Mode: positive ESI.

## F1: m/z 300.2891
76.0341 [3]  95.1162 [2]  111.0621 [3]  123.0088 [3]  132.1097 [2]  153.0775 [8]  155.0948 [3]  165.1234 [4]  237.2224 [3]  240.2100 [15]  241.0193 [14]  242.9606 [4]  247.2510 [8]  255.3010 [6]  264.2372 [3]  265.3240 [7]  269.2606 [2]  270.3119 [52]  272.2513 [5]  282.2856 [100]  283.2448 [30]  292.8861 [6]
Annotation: Best ion formula, uncertain: C18H38NO2+. Some main peaks are unassigned, so the spectrum may be mixed. Eluted at 26.1 min.

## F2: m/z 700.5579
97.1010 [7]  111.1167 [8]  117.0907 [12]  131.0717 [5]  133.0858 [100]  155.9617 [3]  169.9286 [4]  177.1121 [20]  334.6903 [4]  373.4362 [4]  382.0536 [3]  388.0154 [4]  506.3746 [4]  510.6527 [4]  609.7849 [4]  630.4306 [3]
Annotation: [M+NH4]+ of C36H74O11; a weak lead is CCCCCCCCCCCCCCCCOCCOCCOCCOCCOCCOCCOCCOCCOCCOCCO or something close to it. Eluted at 26.2 min.
Possible structures for C36H74O11 [M+NH4]+ (probability): CCCCCCCCCCCCCCCCOCCOCCOCCOCCOCCOCCOCCOCCOCCOCCO, p=0.35; other, p=0.65
Peaks: 97.1010 C7H13+; 111.1167 C8H15+; 117.0907 C6H13O2+; 133.0858 C6H13O3+; 177.1121 C8H17O4+

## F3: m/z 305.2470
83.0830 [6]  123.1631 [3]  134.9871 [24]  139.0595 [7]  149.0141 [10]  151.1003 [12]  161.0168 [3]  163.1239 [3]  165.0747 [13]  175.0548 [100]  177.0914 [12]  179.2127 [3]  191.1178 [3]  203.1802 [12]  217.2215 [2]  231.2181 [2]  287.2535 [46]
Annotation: Ion formula C20H33O2+; adduct and structure open. A better scan would help confirm this. Some main peaks are unassigned, so the spectrum may be mixed. Eluted at 26.3 min.

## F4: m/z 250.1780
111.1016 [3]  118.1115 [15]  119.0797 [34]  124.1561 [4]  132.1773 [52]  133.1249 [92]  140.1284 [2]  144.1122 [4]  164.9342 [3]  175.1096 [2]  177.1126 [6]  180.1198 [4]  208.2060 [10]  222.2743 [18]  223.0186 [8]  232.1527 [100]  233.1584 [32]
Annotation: Best ion formula, uncertain: C13H25NNaO2+. Another ion of the same compound would help confirm this. Some main peaks are unassigned, so the spectrum may be mixed. Eluted at 26.3 min.

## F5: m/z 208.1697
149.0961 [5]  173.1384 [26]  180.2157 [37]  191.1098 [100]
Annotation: Ion formula C13H22NO+; adduct and structure open. A better scan would help confirm this. Some main peaks are unassigned, so the spectrum may be mixed. Eluted at 26.4 min.

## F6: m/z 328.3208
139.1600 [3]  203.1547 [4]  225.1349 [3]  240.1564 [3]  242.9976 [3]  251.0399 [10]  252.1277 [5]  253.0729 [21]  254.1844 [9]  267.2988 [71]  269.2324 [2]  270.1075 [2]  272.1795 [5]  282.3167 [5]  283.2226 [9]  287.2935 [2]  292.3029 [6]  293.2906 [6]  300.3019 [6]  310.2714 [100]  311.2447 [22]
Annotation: Best ion formula, uncertain: C20H42NO2+. Some main peaks are unassigned, so the spectrum may be mixed. Eluted at 26.4 min.

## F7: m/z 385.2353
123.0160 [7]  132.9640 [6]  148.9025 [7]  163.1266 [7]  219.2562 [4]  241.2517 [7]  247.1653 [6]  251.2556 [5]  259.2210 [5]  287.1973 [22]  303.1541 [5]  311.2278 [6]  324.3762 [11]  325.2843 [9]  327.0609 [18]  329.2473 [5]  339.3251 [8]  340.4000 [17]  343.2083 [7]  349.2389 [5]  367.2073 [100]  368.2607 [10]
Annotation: Best ion formula, uncertain: C22H34NaO4+. A better scan would help confirm this. Eluted at 26.6 min.

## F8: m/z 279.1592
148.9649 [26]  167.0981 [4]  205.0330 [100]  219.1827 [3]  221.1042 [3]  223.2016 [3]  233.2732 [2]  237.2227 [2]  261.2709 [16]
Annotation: Ion formula C16H23O4+; adduct and structure open. A better scan would help confirm this. Some main peaks are unassigned, so the spectrum may be mixed. Eluted at 26.6 min.

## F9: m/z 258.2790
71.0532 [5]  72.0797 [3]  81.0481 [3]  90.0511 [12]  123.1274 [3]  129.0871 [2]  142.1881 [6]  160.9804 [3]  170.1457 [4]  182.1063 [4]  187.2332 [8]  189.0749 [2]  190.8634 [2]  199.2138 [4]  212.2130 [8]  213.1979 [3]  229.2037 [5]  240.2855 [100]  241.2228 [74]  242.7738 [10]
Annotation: Best ion formula, uncertain: C16H36NO+. Some main peaks are unassigned, so the spectrum may be mixed. Eluted at 26.8 min.

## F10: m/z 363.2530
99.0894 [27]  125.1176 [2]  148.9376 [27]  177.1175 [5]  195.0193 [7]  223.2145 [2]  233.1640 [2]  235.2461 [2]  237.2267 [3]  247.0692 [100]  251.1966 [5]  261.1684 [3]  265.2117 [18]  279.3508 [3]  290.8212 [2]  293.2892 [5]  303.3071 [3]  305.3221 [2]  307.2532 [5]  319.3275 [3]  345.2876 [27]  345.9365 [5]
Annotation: Ion formula C22H35O4+; adduct and structure open. A better scan would help confirm this. Some main peaks are unassigned, so the spectrum may be mixed. Eluted at 26.9 min.

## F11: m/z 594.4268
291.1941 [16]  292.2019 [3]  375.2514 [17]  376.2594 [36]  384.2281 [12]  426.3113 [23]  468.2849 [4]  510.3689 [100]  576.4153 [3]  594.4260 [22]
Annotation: Tentative formulas, best first: C36H56N3O4+, score 0.59. Assuming C36H56N3O4+: fragment formulas: 510.3689 C31H48N3O3+, 426.3113 C26H40N3O2+, 384.2281 C22H30N3O3+, 376.2594 C21H34N3O3+. Eluted at 26.9 min.

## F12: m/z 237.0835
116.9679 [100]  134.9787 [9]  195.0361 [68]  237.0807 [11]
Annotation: Reads as calcium adduct ion (CaC8H21O3S+). Eluted at 26.9 min.

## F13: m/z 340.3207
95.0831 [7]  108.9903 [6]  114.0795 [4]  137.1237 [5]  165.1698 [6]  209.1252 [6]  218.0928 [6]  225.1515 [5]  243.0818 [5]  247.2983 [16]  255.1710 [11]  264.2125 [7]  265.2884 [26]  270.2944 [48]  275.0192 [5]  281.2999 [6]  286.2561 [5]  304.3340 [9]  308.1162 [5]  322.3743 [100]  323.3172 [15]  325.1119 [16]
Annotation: Best ion formula, uncertain: C21H42NO2+. Some main peaks are unassigned, so the spectrum may be mixed. Eluted at 27.0 min.

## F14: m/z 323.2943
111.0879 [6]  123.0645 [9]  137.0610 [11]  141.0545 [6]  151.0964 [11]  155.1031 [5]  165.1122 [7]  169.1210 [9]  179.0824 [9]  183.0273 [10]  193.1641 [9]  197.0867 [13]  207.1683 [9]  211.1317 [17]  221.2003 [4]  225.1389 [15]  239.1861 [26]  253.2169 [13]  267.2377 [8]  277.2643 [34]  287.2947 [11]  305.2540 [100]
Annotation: Ion formula C21H39O2+; adduct and structure open. A better scan would help confirm this. Some main peaks are unassigned, so the spectrum may be mixed. Eluted at 27.2 min.

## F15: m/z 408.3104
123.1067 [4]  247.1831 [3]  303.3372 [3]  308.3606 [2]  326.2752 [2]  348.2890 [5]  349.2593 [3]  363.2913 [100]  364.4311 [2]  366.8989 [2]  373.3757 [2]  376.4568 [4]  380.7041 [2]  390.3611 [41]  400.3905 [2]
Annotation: Best ion formula, uncertain: C24H42NO4+. Eluted at 27.3 min.

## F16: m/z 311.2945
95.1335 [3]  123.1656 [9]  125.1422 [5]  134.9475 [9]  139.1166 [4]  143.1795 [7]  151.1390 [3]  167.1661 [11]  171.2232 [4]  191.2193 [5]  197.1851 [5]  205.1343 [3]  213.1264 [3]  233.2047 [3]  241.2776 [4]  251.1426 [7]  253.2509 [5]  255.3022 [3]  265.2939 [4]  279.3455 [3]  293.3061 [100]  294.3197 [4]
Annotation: Best ion formula, uncertain: C20H39O2+. Some main peaks are unassigned, so the spectrum may be mixed. Eluted at 27.3 min.

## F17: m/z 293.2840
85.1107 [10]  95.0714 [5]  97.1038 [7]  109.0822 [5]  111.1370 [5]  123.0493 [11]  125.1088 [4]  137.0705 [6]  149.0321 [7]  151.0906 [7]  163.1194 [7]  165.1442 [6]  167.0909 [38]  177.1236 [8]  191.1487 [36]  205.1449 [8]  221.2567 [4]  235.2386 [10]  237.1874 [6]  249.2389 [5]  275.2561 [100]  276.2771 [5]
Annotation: Best ion formula, uncertain: C20H37O+. A better scan would help confirm this. Some main peaks are unassigned, so the spectrum may be mixed. Eluted at 27.3 min.

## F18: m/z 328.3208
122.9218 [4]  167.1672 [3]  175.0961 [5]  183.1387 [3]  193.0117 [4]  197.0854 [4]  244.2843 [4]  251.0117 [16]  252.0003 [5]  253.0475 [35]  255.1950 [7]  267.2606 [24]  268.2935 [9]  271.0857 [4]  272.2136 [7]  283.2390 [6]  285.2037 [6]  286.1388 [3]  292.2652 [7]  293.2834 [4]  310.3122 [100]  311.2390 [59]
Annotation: Best ion formula, uncertain: C20H42NO2+. Some main peaks are unassigned, so the spectrum may be mixed. Eluted at 27.4 min.

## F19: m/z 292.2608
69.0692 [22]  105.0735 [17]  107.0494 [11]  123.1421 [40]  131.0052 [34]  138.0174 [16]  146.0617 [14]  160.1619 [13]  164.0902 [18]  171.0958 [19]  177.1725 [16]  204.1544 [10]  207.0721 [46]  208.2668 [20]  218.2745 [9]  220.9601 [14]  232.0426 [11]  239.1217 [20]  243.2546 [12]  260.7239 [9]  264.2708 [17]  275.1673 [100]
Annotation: Best ion formula, uncertain: C17H35NNaO+. Another ion of the same compound would help confirm this. Some main peaks are unassigned, so the spectrum may be mixed. Eluted at 27.5 min.

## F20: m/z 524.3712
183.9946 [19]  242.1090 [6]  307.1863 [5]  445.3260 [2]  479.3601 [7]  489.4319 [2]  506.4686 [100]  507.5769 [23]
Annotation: Ion formula C26H55NO7P+; adduct and structure open. Some main peaks are unassigned, so the spectrum may be mixed. Eluted at 27.6 min.

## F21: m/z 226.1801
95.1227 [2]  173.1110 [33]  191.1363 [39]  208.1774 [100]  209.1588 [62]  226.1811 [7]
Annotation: Best ion formula, uncertain: C13H24NO2+. A better scan would help confirm this. Some main peaks are unassigned, so the spectrum may be mixed. Eluted at 27.6 min.

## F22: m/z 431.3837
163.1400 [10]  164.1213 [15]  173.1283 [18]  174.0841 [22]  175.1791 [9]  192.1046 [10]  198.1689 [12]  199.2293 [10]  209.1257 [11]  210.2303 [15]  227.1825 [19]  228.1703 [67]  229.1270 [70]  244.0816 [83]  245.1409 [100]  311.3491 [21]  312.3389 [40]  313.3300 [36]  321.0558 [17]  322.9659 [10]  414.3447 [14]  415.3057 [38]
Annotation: Small ions: 173.1283 C8H17N2O2+. Eluted at 27.7 min.

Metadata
Organism: Homo sapiens
Mass spectrometer: LTQ Orbitrap Velos
Study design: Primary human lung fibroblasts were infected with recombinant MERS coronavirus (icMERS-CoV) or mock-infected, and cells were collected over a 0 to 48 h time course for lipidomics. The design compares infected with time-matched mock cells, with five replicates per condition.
Time: 0 h
Method: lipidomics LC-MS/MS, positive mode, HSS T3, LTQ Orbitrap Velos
Treatment: mock infection (no virus)
Material: primary lung fibroblasts
Study: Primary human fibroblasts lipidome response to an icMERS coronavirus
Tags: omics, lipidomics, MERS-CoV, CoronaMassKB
